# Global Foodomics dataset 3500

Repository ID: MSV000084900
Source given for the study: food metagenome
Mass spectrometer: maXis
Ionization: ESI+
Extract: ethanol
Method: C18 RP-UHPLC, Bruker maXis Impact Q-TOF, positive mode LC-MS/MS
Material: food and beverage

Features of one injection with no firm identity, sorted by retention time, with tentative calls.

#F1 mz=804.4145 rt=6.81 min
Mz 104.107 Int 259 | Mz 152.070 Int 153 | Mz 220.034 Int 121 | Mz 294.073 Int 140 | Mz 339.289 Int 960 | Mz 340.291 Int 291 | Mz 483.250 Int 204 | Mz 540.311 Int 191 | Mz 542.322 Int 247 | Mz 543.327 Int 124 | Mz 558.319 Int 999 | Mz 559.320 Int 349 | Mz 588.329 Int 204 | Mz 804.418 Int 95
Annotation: By mass alone: 152.070 C8H10NO2+, 104.107 C5H14NO+. Often a marker: 104.107 (choline); isomers are possible.

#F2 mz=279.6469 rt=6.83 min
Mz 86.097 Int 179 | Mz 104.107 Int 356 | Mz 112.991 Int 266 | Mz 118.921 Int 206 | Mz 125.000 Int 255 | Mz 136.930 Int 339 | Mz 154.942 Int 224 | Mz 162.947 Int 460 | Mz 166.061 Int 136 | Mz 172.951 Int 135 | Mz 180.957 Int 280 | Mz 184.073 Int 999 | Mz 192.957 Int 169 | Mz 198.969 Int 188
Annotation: Likely inorganic or metal-containing ion. This scan alone may not settle the call. Estimated probability 0.78.

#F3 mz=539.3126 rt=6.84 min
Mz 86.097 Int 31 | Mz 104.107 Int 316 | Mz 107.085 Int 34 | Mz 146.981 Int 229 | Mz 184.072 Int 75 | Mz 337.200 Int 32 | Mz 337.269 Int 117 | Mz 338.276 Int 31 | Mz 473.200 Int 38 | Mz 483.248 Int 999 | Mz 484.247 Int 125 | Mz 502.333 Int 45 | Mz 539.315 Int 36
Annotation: Tentative composition C27H49NaO7P+. Another ion of the same compound would help confirm this. Estimated probability 0.64.

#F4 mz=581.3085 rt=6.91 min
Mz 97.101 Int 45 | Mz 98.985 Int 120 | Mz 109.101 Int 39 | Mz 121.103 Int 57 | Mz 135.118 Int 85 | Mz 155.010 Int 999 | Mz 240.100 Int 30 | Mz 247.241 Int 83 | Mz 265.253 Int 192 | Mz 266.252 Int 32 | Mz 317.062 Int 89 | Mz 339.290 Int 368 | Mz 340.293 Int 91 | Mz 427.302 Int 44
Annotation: Tentatively the lipid LPI 18:1 (C27H51O12P, [M+H-H2O]+). This scan alone may not settle the call. Estimated probability 0.52.

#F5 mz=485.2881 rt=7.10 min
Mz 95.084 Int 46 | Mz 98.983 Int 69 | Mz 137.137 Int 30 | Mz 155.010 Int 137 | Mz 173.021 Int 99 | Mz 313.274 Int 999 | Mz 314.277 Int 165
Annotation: Peaks explained: 313.274 C19H37O3+, 173.021 C3H10O6P+, 155.010 C3H8O5P+, 98.983 H4O4P+. Likely the lipid LPG 16:0 (C22H45O9P, [M+H]+). Estimated probability 0.89.

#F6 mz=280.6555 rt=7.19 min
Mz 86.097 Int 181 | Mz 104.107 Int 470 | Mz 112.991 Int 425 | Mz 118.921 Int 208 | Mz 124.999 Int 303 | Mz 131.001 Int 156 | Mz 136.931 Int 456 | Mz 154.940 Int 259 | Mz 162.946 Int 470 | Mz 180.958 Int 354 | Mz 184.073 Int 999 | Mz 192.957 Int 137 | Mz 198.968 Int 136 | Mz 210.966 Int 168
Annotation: Likely inorganic or metal-containing ion. This scan alone may not settle the call. Estimated probability 0.78.

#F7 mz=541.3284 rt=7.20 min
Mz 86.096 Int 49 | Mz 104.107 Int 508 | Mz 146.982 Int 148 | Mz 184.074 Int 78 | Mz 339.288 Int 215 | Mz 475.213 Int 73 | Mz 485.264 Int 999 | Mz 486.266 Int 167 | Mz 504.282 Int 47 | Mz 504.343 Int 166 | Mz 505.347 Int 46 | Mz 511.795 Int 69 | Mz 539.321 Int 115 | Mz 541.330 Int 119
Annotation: Mass differences fit C4H8 to 485.264. By mass alone: 104.107 C5H14NO+. Often a marker: 104.107 (choline); isomers are possible.

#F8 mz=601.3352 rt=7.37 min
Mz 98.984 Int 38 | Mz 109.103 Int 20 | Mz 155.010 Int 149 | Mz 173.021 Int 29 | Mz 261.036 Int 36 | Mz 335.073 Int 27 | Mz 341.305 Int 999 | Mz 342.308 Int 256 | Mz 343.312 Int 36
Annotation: Likely the lipid LPI 18:0 (C27H53O12P, [M+H]+). Estimated probability 0.78.

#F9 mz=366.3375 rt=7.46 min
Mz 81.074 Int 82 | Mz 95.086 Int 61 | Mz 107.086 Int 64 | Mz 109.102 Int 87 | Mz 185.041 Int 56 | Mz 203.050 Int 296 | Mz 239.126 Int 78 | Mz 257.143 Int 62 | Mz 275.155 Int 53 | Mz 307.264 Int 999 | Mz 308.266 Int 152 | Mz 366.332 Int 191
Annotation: Mass differences fit C3H9N to 307.264. By mass alone: 107.086 C8H11+, 95.086 C7H11+. Ranked ion formulas (unconfirmed): C23H44NO2+ (37% of fragment height).

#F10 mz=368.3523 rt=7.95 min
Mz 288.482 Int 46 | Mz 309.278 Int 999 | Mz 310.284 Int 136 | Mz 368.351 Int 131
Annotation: Mass differences fit C3H9N to 309.278. C23H46NO2+; most likely C23H46NO2 as [M]+. No structure assigned. Estimated probability 0.82.

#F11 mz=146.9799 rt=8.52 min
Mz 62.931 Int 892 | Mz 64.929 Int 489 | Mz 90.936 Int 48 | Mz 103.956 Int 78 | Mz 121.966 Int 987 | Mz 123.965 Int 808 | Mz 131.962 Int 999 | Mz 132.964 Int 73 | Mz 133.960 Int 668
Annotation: Likely inorganic or metal-containing ion. Estimated probability 0.80.

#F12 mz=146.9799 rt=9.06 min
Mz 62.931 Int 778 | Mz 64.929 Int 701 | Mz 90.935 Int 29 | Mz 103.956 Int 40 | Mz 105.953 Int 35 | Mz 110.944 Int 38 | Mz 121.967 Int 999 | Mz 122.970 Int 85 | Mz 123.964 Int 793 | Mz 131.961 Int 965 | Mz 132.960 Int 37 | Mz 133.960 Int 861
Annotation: Likely inorganic or metal-containing ion. Estimated probability 0.80.

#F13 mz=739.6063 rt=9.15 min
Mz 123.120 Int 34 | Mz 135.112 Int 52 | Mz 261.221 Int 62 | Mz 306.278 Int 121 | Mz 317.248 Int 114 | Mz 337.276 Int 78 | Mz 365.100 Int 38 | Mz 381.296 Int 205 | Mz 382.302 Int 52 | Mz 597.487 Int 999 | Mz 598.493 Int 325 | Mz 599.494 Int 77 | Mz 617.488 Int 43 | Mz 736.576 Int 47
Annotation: Tentative composition C42H84NaO8+. This scan alone may not settle the call. Some main peaks are unassigned, so the spectrum may be mixed.

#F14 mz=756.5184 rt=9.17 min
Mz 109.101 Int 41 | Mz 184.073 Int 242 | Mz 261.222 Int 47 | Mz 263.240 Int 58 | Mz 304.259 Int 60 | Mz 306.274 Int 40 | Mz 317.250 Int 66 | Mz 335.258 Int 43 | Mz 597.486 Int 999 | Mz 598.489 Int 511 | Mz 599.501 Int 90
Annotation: Tentatively the lipid PE 36:4;O (C41H74NO9P, [M+H]+). Estimated probability 0.61.

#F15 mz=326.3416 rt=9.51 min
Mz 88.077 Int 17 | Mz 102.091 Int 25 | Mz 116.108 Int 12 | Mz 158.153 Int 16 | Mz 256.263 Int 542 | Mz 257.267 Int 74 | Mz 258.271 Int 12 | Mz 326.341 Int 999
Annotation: C21H44NO+; most likely C21H43NO as [M+H]+. No structure assigned. Estimated probability 0.99.
Structure candidates for C21H43NO [M+H]+, most likely first: amylamine-C16:0, CCCCCCCCCCCCCCCC(=O)NCCCCC: 0.16; N-(3-methylbutyl)hexadecanamide, CCCCCCCCCCCCCCCC(=O)NCCC(C)C: 0.10; CCCCCCCCCCCCCCCC(=O)NCC(C)CC (in silico): 0.06; something else: 0.68
